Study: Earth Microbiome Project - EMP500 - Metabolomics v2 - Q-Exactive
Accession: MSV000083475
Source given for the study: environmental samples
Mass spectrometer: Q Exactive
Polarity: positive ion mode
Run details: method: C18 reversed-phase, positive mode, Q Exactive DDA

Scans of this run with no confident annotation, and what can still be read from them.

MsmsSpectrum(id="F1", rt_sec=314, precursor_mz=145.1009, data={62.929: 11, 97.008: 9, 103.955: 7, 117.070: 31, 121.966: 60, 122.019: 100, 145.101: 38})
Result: Composition C11H13+; not identified further. A better scan would help confirm this. Much of the strong signal is not assigned to this ion.

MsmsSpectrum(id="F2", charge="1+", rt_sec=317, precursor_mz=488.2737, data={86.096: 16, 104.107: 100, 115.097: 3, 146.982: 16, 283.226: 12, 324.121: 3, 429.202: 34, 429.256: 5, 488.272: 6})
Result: Ion C22H44NNaO7P+, likely [M+Na]+ of C22H44NO7P; structure open. Class: Glycerophospholipids.
Peaks:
488.272: precursor
429.202: C19H35NaO7P+
283.226: C17H31O3+
146.982: C2H5NaO4P+
104.107: C5H14NO+
86.096: C5H12N+

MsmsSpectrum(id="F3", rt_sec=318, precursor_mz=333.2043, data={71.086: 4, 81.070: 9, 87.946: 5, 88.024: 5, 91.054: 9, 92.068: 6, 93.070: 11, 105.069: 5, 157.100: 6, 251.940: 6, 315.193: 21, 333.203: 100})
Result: Mass differences fit H2O to 315.193. By mass alone: 93.070 C7H9+, 91.054 C7H7+, 81.070 C6H9+, 71.086 C5H11+. Commonly read as 91.054 (benzyl or tropylium), though other structures fit. No formula scored well. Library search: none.

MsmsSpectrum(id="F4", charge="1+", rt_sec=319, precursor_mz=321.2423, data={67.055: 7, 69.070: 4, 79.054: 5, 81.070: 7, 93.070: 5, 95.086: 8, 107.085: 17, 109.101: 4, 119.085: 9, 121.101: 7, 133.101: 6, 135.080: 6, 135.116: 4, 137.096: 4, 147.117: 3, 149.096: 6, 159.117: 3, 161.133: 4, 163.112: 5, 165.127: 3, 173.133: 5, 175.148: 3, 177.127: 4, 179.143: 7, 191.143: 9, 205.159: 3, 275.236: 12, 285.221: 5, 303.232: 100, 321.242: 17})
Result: Tentatively 12,15-Epoxy-13,14-dimethyloctadeca-12,14,16-trienoic acid, CC=Cc1oc(CCCCCCCCCCC(=O)O)c(C)c1C or a related isomer (C20H32O3, [M+H]+).
Ranked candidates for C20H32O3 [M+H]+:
12,15-Epoxy-13,14-dimethyloctadeca-12,14,16-trienoic acid, CC=Cc1oc(CCCCCCCCCCC(=O)O)c(C)c1C, p=0.56
6-Oxocativic acid, CC1=CC(=O)C2C(C)(C)CCCC2(C)C1CCC(C)CC(=O)O, p=0.06
not listed, p=0.38
Peaks:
321.242: precursor
303.232: C20H31O2+
285.221: C20H29O+
275.236: C19H31O+
191.143: C13H19O+
179.143: C12H19O+
177.127: C12H17O+
173.133: C13H17+
163.112: C11H15O+
161.133: C12H17+
149.096: C10H13O+
137.096: C9H13O+
135.080: C9H11O+
133.101: C10H13+
121.101: C9H13+
119.085: C9H11+
109.101: C8H13+
107.085: C8H11+
95.086: C7H11+
93.070: C7H9+
81.070: C6H9+
79.054: C6H7+
67.055: C5H7+

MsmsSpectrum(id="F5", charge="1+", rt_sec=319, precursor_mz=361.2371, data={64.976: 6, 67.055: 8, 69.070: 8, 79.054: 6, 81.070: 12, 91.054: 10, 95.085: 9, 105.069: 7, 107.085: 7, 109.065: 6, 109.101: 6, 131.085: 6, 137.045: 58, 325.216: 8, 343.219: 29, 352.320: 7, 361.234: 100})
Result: Mass differences fit 2 H2O to 325.216. By mass alone: 137.045 C5H5N4O+, 131.085 C10H11+, 109.101 C8H13+, 109.065 C7H9O+, 107.085 C8H11+, 105.069 C8H9+, 95.085 C7H11+, 91.054 C7H7+, 81.070 C6H9+, 79.054 C6H7+, 69.070 C5H9+, 67.055 C5H7+. Commonly read as 91.054 (benzyl or tropylium), though other structures fit. No formula scored well. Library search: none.

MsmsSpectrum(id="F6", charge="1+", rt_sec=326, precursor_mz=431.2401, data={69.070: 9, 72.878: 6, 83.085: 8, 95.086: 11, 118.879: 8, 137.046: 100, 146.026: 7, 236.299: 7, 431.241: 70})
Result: By mass alone: 137.046 C5H5N4O+, 95.086 C7H11+, 83.085 C6H11+, 69.070 C5H9+. No formula scored well. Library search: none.

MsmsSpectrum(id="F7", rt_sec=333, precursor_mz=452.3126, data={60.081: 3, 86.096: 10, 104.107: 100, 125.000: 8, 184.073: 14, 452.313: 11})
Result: Ion C22H47NO6P+, likely [M+H]+ of C22H46NO6P; structure open. Class: Glycerophospholipids.
Peaks:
452.313: precursor
184.073: C5H15NO4P+
125.000: C2H6O4P+
104.107: C5H14NO+
86.096: C5H12N+

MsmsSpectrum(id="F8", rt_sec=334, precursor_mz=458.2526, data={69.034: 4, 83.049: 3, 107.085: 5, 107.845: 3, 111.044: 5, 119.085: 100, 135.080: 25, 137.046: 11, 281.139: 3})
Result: Tentative formulas, best first: C26H36NO6+ (68% of fragment height). Assuming C26H36NO6+: fragment formulas: 135.080 C9H11O+, 119.085 C9H11+, 111.044 C6H7O2+, 107.085 C8H11+. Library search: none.

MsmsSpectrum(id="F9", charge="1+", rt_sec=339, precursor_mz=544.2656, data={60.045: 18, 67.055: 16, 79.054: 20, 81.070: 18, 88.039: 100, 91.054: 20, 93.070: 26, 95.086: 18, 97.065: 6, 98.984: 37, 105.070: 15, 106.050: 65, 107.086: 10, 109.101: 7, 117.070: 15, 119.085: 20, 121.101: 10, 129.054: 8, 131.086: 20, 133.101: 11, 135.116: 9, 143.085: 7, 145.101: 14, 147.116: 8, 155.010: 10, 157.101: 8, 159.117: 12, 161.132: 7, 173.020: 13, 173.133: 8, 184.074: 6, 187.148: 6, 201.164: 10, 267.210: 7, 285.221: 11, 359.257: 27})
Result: Likely the lipid LPS 20:5 (C26H42NO9P, [M+H]+).
Peaks:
359.257: C23H35O3+
285.221: C20H29O+
267.210: C20H27+
201.164: C15H21+
187.148: C14H19+
184.074: C5H15NO4P+
173.133: C13H17+
173.020: C3H10O6P+
161.132: C12H17+
159.117: C12H15+
157.101: C12H13+
155.010: C3H8O5P+
147.116: C11H15+
145.101: C11H13+
143.085: C11H11+
135.116: C10H15+
133.101: C10H13+
131.086: C10H11+
129.054: C6H9O3+
121.101: C9H13+
119.085: C9H11+
117.070: C9H9+
109.101: C8H13+
107.086: C8H11+
106.050: C3H8NO3+
105.070: C8H9+
98.984: H4O4P+
97.065: C6H9O+
95.086: C7H11+
93.070: C7H9+
91.054: C7H7+
88.039: C3H6NO2+
81.070: C6H9+
79.054: C6H7+
67.055: C5H7+
60.045: C2H6NO+

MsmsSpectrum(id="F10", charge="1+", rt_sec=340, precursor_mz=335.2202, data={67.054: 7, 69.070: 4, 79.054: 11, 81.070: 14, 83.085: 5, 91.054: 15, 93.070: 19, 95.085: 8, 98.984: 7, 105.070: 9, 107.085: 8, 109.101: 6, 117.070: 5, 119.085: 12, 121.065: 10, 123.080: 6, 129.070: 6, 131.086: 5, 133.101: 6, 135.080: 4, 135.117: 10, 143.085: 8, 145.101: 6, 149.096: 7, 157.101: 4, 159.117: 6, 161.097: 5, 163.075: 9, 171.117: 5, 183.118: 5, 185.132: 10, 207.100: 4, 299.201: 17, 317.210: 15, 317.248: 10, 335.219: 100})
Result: Mass differences fit H2O to 317.210. By mass alone: 171.117 C13H15+, 159.117 C12H15+, 157.101 C12H13+, 149.096 C10H13O+, 145.101 C11H13+, 143.085 C11H11+, 135.117 C10H15+, 135.080 C9H11O+, 133.101 C10H13+, 131.086 C10H11+, 129.070 C10H9+, 123.080 C8H11O+, 121.065 C8H9O+, 119.085 C9H11+, 117.070 C9H9+, 109.101 C8H13+, 107.085 C8H11+, 105.070 C8H9+, 95.085 C7H11+, 93.070 C7H9+, 91.054 C7H7+, 83.085 C6H11+, 81.070 C6H9+, 79.054 C6H7+, 69.070 C5H9+, 67.054 C5H7+. Commonly read as 91.054 (benzyl or tropylium), though other structures fit. No formula scored well. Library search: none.

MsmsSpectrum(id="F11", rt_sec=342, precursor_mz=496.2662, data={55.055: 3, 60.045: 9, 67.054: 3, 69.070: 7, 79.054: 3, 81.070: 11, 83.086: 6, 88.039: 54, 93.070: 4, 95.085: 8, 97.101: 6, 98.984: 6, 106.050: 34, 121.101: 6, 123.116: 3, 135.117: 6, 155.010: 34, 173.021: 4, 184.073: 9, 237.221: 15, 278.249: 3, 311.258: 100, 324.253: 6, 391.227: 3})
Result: A weak lead: LPS 16:1, C22H42NO9P, [M+H]+.
Peaks:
324.253: C19H34NO3+
311.258: C19H35O3+
237.221: C16H29O+
184.073: C5H15NO4P+
155.010: C3H8O5P+
135.117: C10H15+
121.101: C9H13+
106.050: C3H8NO3+
98.984: H4O4P+
97.101: C7H13+
95.085: C7H11+
93.070: C7H9+
88.039: C3H6NO2+
83.086: C6H11+
81.070: C6H9+
69.070: C5H9+
60.045: C2H6NO+

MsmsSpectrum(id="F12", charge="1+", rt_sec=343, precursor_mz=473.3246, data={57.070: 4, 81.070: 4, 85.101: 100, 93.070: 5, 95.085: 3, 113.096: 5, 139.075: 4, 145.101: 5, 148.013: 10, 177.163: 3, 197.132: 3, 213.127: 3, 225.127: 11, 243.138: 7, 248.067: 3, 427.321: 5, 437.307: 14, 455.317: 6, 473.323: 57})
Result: Ion formula probably C29H45O5+. A better scan would help confirm this.
Peaks:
473.323: precursor
455.317: C29H43O4+
427.321: C28H43O3+
243.138: C16H19O2+
225.127: C16H17O+
145.101: C11H13+
113.096: C7H13O+
93.070: C7H9+
85.101: C6H13+
57.070: C4H9+

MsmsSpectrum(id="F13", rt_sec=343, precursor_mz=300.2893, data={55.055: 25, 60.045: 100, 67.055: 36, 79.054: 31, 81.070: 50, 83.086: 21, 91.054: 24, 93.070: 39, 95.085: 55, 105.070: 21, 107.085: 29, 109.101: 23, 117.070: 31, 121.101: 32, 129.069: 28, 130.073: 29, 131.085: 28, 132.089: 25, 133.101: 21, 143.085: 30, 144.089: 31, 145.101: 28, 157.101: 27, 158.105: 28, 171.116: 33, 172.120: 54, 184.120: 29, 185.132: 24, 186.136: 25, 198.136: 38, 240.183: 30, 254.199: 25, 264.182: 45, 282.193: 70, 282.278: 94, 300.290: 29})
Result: Composition C18H38NO2+; not identified further.

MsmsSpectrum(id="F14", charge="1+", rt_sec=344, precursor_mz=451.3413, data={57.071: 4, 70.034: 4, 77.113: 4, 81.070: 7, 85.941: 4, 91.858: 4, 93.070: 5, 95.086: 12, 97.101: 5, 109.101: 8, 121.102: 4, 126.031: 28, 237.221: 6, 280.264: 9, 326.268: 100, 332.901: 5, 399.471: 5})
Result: Ion formula probably C27H47O5+. This ion alone may not settle the call. Much of the strong signal is not assigned to this ion.

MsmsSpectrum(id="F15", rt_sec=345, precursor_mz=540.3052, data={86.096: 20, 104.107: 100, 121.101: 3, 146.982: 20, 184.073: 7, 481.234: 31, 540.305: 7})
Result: Ion C26H48NNaO7P+, likely [M+Na]+ of C26H48NO7P; structure open. Class: Glycerophospholipids.
Peaks:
540.305: precursor
146.982: C2H5NaO4P+
104.107: C5H14NO+
86.096: C5H12N+

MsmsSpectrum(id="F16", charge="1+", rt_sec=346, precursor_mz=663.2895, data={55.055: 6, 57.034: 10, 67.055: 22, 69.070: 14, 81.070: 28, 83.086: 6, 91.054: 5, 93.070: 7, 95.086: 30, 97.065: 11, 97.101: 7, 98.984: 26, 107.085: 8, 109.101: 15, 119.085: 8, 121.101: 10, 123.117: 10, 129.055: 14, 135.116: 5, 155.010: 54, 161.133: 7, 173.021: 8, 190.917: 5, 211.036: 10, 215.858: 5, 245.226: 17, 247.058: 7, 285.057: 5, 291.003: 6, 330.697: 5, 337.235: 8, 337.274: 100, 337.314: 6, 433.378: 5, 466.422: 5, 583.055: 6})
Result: By mass alone: 161.133 C12H17+, 135.116 C10H15+, 129.055 C6H9O3+, 123.117 C9H15+, 121.101 C9H13+, 119.085 C9H11+, 109.101 C8H13+, 107.085 C8H11+, 97.101 C7H13+, 97.065 C6H9O+, 95.086 C7H11+, 93.070 C7H9+, 83.086 C6H11+, 81.070 C6H9+, 69.070 C5H9+, 67.055 C5H7+, 57.034 C3H5O+, 55.055 C4H7+. Tentative formulas, best first: C33H49ClNaO10+ (100% of fragment height). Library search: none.
